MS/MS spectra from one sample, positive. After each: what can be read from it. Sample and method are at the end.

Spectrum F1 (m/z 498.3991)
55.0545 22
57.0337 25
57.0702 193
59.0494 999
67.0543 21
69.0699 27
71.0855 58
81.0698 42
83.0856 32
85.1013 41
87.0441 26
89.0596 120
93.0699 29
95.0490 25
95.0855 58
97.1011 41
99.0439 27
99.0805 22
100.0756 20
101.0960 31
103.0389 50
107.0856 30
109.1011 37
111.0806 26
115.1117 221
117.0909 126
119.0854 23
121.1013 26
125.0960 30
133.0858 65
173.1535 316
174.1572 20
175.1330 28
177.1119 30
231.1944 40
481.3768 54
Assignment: Ion C25H56NO8+, likely [M+NH4]+ of C25H52O8; structure open. Likely class: Organooxygen compounds. (p = 0.78). Elutes at 6.6 min.
Annotated peaks: 231.1944 = C13H27O3+ | 173.1535 = C10H21O2+ | 133.0858 = C6H13O3+ | 117.0909 = C6H13O2+ | 115.1117 = C7H15O+ | 103.0389 = C4H7O3+ | 97.1011 = C7H13+ | 95.0855 = C7H11+ | 89.0596 = C4H9O2+ | 85.1013 = C6H13+ | 81.0698 = C6H9+ | 71.0855 = C5H11+ | 59.0494 = C3H7O+ | 57.0702 = C4H9+
Possible structures for C25H52O8 [M+NH4]+ (probability): CCCCOCC(C)OCC(C)OCC(C)OCC(C)OCC(C)OCC(C)OCC(C)O, p=0.38 | CC(C)COC(C)COC(C)COC(C)COC(C)COC(C)COC(C)COC(C)CO, p=0.04 | CCCCOC(C)COC(C)COC(C)COC(C)COC(C)COC(C)COC(C)CO, p=0.04 | none of these, p=0.54

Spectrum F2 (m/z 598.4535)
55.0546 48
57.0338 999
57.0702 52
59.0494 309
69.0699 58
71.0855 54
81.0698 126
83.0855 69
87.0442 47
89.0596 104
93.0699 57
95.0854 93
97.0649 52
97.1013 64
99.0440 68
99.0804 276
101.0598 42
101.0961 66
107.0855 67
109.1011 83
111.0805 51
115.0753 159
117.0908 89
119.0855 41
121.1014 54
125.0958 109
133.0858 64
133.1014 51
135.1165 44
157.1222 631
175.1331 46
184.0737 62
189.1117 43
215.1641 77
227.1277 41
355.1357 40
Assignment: Ion C30H64NO10+, likely [M+NH4]+ of C30H60O10; structure open. (p = 0.78). Elutes at 6.6 min.
Annotated peaks: 227.1277 = C12H19O4+ | 215.1641 = C12H23O3+ | 189.1117 = C9H17O4+ | 175.1331 = C9H19O3+ | 157.1222 = C9H17O2+ | 135.1165 = C10H15+ | 133.1014 = C10H13+ | 133.0858 = C6H13O3+ | 125.0958 = C8H13O+ | 121.1014 = C9H13+ | 119.0855 = C9H11+ | 117.0908 = C6H13O2+ | 115.0753 = C6H11O2+ | 111.0805 = C7H11O+ | 109.1011 = C8H13+ | 107.0855 = C8H11+ | 101.0961 = C6H13O+ | 101.0598 = C5H9O2+ | 99.0804 = C6H11O+ | 99.0440 = C5H7O2+ | 97.1013 = C7H13+ | 97.0649 = C6H9O+ | 95.0854 = C7H11+ | 93.0699 = C7H9+ | 89.0596 = C4H9O2+ | 87.0442 = C4H7O2+ | 83.0855 = C6H11+ | 81.0698 = C6H9+ | 71.0855 = C5H11+ | 69.0699 = C5H9+ | 59.0494 = C3H7O+ | 57.0702 = C4H9+ | 57.0338 = C3H5O+ | 55.0546 = C4H7+
Possible structures for C30H60O10 [M+NH4]+ (probability): C=CCOCC(C)OCC(C)OCC(C)OCC(C)OCC(C)OCC(C)OCC(C)OCC(C)OCC(C)O (in silico), p=0.07 | C=CCOC(C)COC(C)COC(C)COC(C)COC(C)COC(C)COC(C)COC(C)COC(C)CO (in silico), p=0.04 | none of these, p=0.89

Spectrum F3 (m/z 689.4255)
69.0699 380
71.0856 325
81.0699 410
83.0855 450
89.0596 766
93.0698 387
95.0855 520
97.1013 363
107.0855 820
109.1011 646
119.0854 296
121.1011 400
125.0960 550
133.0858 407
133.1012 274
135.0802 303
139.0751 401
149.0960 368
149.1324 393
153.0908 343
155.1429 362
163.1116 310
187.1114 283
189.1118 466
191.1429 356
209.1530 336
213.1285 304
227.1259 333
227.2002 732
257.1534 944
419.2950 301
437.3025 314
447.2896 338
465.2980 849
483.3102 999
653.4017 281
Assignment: Ion formula probably C39H61O10+. (p = 0.52). Elutes at 6.6 min.
Annotated peaks: 483.3102 = C30H43O5+ | 465.2980 = C30H41O4+ | 419.2950 = C29H39O2+ | 257.1534 = C17H21O2+ | 227.2002 = C14H27O2+ | 209.1530 = C13H21O2+ | 191.1429 = C13H19O+ | 189.1118 = C9H17O4+ | 187.1114 = C13H15O+ | 163.1116 = C11H15O+ | 155.1429 = C10H19O+ | 153.0908 = C9H13O2+ | 149.1324 = C11H17+ | 149.0960 = C10H13O+ | 139.0751 = C8H11O2+ | 135.0802 = C9H11O+ | 133.1012 = C10H13+ | 125.0960 = C8H13O+ | 121.1011 = C9H13+ | 119.0854 = C9H11+ | 109.1011 = C8H13+ | 107.0855 = C8H11+ | 97.1013 = C7H13+ | 95.0855 = C7H11+ | 93.0698 = C7H9+ | 83.0855 = C6H11+ | 81.0699 = C6H9+ | 71.0856 = C5H11+ | 69.0699 = C5H9+

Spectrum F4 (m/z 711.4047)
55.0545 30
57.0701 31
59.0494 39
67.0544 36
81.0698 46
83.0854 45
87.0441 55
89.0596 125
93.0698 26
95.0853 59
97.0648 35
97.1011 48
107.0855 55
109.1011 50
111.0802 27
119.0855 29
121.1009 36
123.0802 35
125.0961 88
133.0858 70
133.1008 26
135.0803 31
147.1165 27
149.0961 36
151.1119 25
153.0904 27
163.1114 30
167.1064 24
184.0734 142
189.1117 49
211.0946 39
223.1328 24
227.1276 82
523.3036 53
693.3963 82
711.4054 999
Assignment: Fragments with one fitting formula: 163.1114 C11H15O+, 151.1119 C10H15O+, 149.0961 C10H13O+, 147.1165 C11H15+, 135.0803 C9H11O+, 133.1008 C10H13+, 133.0858 C6H13O3+, 125.0961 C8H13O+, 123.0802 C8H11O+, 121.1009 C9H13+, 119.0855 C9H11+, 111.0802 C7H11O+, 109.1011 C8H13+, 107.0855 C8H11+, 97.1011 C7H13+, 97.0648 C6H9O+, 95.0853 C7H11+, 93.0698 C7H9+, 89.0596 C4H9O2+, 87.0441 C4H7O2+, 83.0854 C6H11+, 81.0698 C6H9+, 67.0544 C5H7+, 59.0494 C3H7O+, 57.0701 C4H9+, 55.0545 C4H7+. Formula candidates: C39H60NaO10+ (100% of fragment height). Elutes at 6.6 min.

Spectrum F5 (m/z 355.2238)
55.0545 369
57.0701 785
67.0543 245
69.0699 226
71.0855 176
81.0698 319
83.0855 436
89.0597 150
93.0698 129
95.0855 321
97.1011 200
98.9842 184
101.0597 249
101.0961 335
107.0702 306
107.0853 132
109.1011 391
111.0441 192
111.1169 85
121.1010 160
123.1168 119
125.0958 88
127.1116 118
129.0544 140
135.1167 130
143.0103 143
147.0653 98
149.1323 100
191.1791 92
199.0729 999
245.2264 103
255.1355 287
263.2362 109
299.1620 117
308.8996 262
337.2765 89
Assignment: Ion formula probably C16H36O6P+. (p = 0.67). Elutes at 6.6 min.
Annotated peaks: 299.1620 = C12H28O6P+ | 255.1355 = C10H24O5P+ | 199.0729 = C6H16O5P+ | 191.1791 = C14H23+ | 149.1323 = C11H17+ | 143.0103 = C2H8O5P+ | 135.1167 = C10H15+ | 129.0544 = C6H9O3+ | 127.1116 = C8H15O+ | 125.0958 = C8H13O+ | 123.1168 = C9H15+ | 121.1010 = C9H13+ | 111.1169 = C8H15+ | 111.0441 = C6H7O2+ | 109.1011 = C8H13+ | 107.0853 = C8H11+ | 107.0702 = C4H11O3+ | 101.0961 = C6H13O+ | 101.0597 = C5H9O2+ | 98.9842 = H4O4P+ | 97.1011 = C7H13+ | 95.0855 = C7H11+ | 93.0698 = C7H9+ | 89.0597 = C4H9O2+ | 83.0855 = C6H11+ | 81.0698 = C6H9+ | 71.0855 = C5H11+ | 69.0699 = C5H9+ | 67.0543 = C5H7+ | 57.0701 = C4H9+ | 55.0545 = C4H7+
Possible structures for C16H35O6P [M+H]+ (probability): CCCCOCCOP(=O)(OCCCC)OCCOCCCC (in silico), p=0.21 | none of these, p=0.79

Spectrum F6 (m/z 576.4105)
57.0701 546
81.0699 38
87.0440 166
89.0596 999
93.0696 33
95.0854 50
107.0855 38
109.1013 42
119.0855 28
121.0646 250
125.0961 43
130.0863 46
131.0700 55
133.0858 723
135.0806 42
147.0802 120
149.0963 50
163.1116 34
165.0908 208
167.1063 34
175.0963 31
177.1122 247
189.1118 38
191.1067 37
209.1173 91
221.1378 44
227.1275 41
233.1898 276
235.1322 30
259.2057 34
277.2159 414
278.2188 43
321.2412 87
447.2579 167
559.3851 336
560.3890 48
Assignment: [M+NH4]+ of C30H54O9; best candidate, uncertain: Anapoe-X-114, CC(C)(C)CC(C)(C)c1ccc(OCCOCCOCCOCCOCCOCCOCCOCCO)cc1. (p = 0.53). Elutes at 6.7 min.
Annotated peaks: 559.3851 = C30H55O9+ | 447.2579 = C22H39O9+ | 277.2159 = C18H29O2+ | 233.1898 = C16H25O+ | 227.1275 = C12H19O4+ | 221.1378 = C10H21O5+ | 209.1173 = C12H17O3+ | 177.1122 = C8H17O4+ | 165.0908 = C10H13O2+ | 149.0963 = C10H13O+ | 147.0802 = C10H11O+ | 135.0806 = C9H11O+ | 133.0858 = C6H13O3+ | 131.0700 = C6H11O3+ | 125.0961 = C8H13O+ | 121.0646 = C8H9O+ | 109.1013 = C8H13+ | 95.0854 = C7H11+ | 89.0596 = C4H9O2+ | 87.0440 = C4H7O2+ | 57.0701 = C4H9+
Possible structures for C30H54O9 [M+NH4]+ (probability): Anapoe-X-114, CC(C)(C)CC(C)(C)c1ccc(OCCOCCOCCOCCOCCOCCOCCOCCO)cc1, p=0.53 | CCCCCCCCc1ccc(OCCOCCOCCOCCOCCOCCOCCOCCO)cc1, p=0.11 | none of these, p=0.36

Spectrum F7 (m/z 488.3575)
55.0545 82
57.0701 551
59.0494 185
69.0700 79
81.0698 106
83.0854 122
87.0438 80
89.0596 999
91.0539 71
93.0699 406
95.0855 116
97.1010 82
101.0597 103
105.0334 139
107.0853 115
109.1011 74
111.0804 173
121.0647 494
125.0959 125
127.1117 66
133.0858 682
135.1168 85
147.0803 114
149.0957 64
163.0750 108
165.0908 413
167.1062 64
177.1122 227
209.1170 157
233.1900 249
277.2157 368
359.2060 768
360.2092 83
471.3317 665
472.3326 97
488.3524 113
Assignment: [M+NH4]+ of C26H46O7, probably CC(C)(C)CC(C)(C)c1ccc(OCCOCCOCCOCCOCCOCCO)cc1. (p = 0.76). Elutes at 6.7 min.
Annotated peaks: 488.3524 = precursor | 471.3317 = C26H47O7+ | 359.2060 = C18H31O7+ (piece *c1ccc(OCCOCCOCCOCCOCCOCCO)cc1) | 233.1900 = C16H25O+ (piece *CCOc1ccc(C(C)(C)CC(C)(C)C)cc1) | 209.1170 = C12H17O3+ | 167.1062 = C10H15O2+ | 165.0908 = C10H13O2+ | 163.0750 = C10H11O2+ | 149.0957 = C10H13O+ | 147.0803 = C10H11O+ | 135.1168 = C10H15+ | 127.1117 = C8H15O+ | 125.0959 = C8H13O+ | 121.0647 = C8H9O+ | 111.0804 = C7H11O+ | 109.1011 = C8H13+ | 107.0853 = C8H11+ | 105.0334 = C7H5O+ | 101.0597 = C5H9O2+ | 97.1010 = C7H13+ | 95.0855 = C7H11+ | 93.0699 = C7H9+ | 91.0539 = C7H7+ | 87.0438 = C4H7O2+ | 83.0854 = C6H11+ | 81.0698 = C6H9+ | 69.0700 = C5H9+ | 59.0494 = C3H7O+ | 57.0701 = C4H9+ (piece *C(C)(C)C) | 55.0545 = C4H7+
Possible structures for C26H46O7 [M+NH4]+ (probability): CC(C)(C)CC(C)(C)c1ccc(OCCOCCOCCOCCOCCOCCO)cc1, p=0.76 | none of these, p=0.24

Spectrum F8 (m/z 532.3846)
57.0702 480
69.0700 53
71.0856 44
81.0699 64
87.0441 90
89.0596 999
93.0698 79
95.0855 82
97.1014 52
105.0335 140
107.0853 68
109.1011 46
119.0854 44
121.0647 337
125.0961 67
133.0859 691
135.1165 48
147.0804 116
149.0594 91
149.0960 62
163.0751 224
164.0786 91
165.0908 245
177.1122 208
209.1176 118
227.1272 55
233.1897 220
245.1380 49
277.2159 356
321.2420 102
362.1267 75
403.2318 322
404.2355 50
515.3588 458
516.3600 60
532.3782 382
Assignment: [M+NH4]+ of C28H50O8, probably CC(C)(C)CC(C)(C)c1ccc(OCCOCCOCCOCCOCCOCCOCCO)cc1. (p = 0.73). Elutes at 6.7 min.
Annotated peaks: 532.3782 = precursor | 515.3588 = C28H51O8+ | 403.2318 = C20H35O8+ (piece *c1ccc(OCCOCCOCCOCCOCCOCCOCCO)cc1) | 277.2159 = C18H29O2+ (piece *CCOCCOc1ccc(C(C)(C)CC(C)(C)C)cc1) | 245.1380 = C12H21O5+ | 233.1897 = C16H25O+ (piece *CCOc1ccc(C(C)(C)CC(C)(C)C)cc1) | 227.1272 = C12H19O4+ | 209.1176 = C12H17O3+ | 165.0908 = C10H13O2+ | 163.0751 = C10H11O2+ | 149.0960 = C10H13O+ | 149.0594 = C9H9O2+ | 147.0804 = C10H11O+ | 135.1165 = C10H15+ | 125.0961 = C8H13O+ | 121.0647 = C8H9O+ | 119.0854 = C9H11+ | 109.1011 = C8H13+ | 107.0853 = C8H11+ | 105.0335 = C7H5O+ | 97.1014 = C7H13+ | 95.0855 = C7H11+ | 93.0698 = C7H9+ | 87.0441 = C4H7O2+ | 81.0699 = C6H9+ | 71.0856 = C5H11+ (piece *CC(C)(C)C) | 69.0700 = C5H9+ | 57.0702 = C4H9+ (piece *C(C)(C)C)
Possible structures for C28H50O8 [M+NH4]+ (probability): CC(C)(C)CC(C)(C)c1ccc(OCCOCCOCCOCCOCCOCCOCCO)cc1, p=0.73 | none of these, p=0.27

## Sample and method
Source given for the study: built environment
Acquired on: Q Exactive
Preparation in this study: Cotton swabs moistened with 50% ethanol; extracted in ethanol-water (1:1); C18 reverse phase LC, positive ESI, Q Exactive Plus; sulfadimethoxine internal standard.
Method: C18 positive ESI Q Exactive Plus
Material: plastic surface swab
Surface location: elevator_DoorClose
Extract: 50% ethanol
Setting: research building
Project: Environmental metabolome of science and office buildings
Tags: built environment
MassIVE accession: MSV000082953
